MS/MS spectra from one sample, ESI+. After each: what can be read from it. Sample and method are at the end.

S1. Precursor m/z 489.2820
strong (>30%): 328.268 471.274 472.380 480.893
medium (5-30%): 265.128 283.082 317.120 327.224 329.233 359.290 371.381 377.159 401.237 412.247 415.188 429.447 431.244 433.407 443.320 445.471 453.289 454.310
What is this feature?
Ion formula probably C26H42NaO7+. Observed at 14.4 min.

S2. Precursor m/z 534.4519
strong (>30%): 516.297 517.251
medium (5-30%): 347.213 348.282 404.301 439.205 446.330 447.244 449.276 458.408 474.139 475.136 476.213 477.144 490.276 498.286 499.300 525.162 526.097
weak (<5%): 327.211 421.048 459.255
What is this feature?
Ion formula probably C33H60NO4+. This scan alone may not settle the call. Observed at 32.3 min.

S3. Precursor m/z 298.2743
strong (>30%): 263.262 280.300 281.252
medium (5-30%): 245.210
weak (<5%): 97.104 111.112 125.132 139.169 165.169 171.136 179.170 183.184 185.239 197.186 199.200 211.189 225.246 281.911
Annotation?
Ion formula probably C18H36NO2+. Observed at 6.7 min.

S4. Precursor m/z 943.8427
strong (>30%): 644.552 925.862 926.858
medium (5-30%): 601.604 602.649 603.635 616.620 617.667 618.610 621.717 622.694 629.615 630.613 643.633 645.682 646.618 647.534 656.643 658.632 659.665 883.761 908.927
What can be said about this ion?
Ion formula probably C59H111N2O6+. Another ion of the same compound would help confirm this. Observed at 28.5 min.

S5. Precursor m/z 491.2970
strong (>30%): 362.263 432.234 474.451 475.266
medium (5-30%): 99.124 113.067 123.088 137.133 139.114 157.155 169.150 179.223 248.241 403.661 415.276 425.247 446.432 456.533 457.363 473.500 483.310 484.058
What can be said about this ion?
Low-mass fragments fit 137.133 C10H17+. Observed at 13.1 min.

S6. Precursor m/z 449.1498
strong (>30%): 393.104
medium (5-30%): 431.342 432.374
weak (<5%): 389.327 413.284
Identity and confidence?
Formula candidates: C28H21N2O4+ 0.17. Observed at 5.3 min.

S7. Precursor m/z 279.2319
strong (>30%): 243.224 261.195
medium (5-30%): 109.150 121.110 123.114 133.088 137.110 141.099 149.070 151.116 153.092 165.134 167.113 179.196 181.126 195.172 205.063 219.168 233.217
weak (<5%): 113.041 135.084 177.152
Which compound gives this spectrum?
The ion is C18H31O2+. This scan alone may not settle the call. Much of the strong signal is not assigned to this ion. Observed at 6.1 min.

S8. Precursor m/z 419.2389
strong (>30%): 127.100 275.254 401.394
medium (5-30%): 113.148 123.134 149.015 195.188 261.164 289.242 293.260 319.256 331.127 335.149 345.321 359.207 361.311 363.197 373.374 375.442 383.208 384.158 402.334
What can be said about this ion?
Ion formula probably C22H36NaO6+. This scan alone may not settle the call. Much of the strong signal is not assigned to this ion. Observed at 14.3 min.

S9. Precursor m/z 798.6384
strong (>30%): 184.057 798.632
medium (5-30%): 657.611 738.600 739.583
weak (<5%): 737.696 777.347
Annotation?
Ion formula probably C46H89NO7P+. This scan alone may not settle the call. Observed at 22.5 min.

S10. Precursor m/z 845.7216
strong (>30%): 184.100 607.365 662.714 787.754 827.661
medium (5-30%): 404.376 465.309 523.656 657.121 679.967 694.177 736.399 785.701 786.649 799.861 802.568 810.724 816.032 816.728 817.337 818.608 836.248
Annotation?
Precursor loses C3H9N to 786.649, C2H4O2 to 785.701. Observed at 23.3 min.

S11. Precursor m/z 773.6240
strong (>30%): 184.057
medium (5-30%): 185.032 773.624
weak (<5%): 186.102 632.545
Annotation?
Ion formula probably C44H87NO7P+. What was isolated is the M+1 isotope of that ion. Observed at 21.8 min.

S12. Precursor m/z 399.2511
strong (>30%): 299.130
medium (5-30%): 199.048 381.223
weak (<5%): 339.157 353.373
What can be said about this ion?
The ion is C18H40O7P+. This scan alone may not settle the call. Much of the strong signal is not assigned to this ion. Observed at 11.7 min.

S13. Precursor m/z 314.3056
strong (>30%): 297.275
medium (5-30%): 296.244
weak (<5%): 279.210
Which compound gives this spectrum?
The ion is C19H40NO2+. This scan alone may not settle the call. Observed at 10.0 min.

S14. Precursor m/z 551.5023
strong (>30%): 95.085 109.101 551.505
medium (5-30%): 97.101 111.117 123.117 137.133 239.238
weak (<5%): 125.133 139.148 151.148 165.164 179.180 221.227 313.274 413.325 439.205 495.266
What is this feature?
The ion is C35H67O4+. Likely class: Glycerolipids. Observed at 28.9 min.
Fragment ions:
m/z 95.085 C7H11+
m/z 97.101 C7H13+
m/z 109.101 C8H13+
m/z 111.117 C8H15+
m/z 123.117 C9H15+
m/z 125.133 C9H17+
m/z 137.133 C10H17+
m/z 151.148 C11H19+
m/z 165.164 C12H21+
m/z 221.227 C16H29+
m/z 239.238 C16H31O+
m/z 551.505 C35H67O4+ precursor

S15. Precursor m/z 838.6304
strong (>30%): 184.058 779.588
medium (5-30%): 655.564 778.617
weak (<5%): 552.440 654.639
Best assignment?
Ion formula probably C48H89NO8P+. This scan alone may not settle the call. Observed at 22.3 min.

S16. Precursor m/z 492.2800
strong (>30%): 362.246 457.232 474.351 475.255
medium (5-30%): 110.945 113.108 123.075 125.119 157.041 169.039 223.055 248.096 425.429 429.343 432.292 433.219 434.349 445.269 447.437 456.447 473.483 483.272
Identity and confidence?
Precursor loses NH3 to 475.255. Low-mass fragments fit 113.108 C6H13N2+. Observed at 12.8 min.

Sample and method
Acquired on: LTQ Velos ETD
Method: LC-MS/MS lipidomics positive mode
Run type: pooled QC
Dataset: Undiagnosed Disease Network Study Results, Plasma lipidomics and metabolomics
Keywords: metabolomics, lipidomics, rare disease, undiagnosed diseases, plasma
